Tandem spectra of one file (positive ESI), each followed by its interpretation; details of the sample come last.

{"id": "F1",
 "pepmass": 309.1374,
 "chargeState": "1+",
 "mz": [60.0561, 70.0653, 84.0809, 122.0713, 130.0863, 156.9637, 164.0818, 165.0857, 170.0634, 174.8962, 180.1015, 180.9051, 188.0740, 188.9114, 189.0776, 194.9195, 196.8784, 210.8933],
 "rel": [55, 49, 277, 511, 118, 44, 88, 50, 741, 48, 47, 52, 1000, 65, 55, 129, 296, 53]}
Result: Fragments: 188.0740 C8H14NO2S+, 170.0634 C8H12NOS+, 122.0713 C6H8N3+. [M]+ of C14H21N4O2S, probably Cc1ncc(C[n+]2c(CCO)sc(CCO)c2C)c(N)n1. Retention time: 15 s.
Structure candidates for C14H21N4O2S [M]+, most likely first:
- 0.71 Cc1ncc(C[n+]2c(CCO)sc(CCO)c2C)c(N)n1
- 0.29 not listed

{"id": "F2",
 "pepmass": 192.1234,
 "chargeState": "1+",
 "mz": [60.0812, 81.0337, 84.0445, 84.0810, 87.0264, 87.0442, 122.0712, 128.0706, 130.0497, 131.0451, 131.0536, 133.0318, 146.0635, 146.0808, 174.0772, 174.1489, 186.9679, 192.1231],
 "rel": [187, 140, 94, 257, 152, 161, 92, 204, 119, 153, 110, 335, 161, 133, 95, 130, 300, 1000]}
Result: Neutral losses: C2H6O to 146.0808, C5H8O4 to 60.0812. Assigned ions: 128.0706 C6H10NO2+, 84.0810 C5H10N+, 60.0812 C3H10N+. Tentative composition C8H18NO4+. Retention time: 19 s.

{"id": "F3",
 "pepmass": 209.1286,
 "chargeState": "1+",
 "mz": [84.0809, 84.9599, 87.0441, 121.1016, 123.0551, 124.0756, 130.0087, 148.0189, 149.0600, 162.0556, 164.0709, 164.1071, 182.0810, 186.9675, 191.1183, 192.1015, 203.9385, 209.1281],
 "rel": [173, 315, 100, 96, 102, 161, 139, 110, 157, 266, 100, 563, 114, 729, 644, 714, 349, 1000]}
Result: Neutral losses: NH3 to 192.1015, H2O to 191.1183, CH3NO to 164.1071, C2H7N to 164.0709. Peaks explained: 192.1015 C11H14NO2+, 191.1183 C11H15N2O+, 164.1071 C10H14NO+. Ion formula C11H17N2O2+; adduct and structure open. Retention time: 46 s.
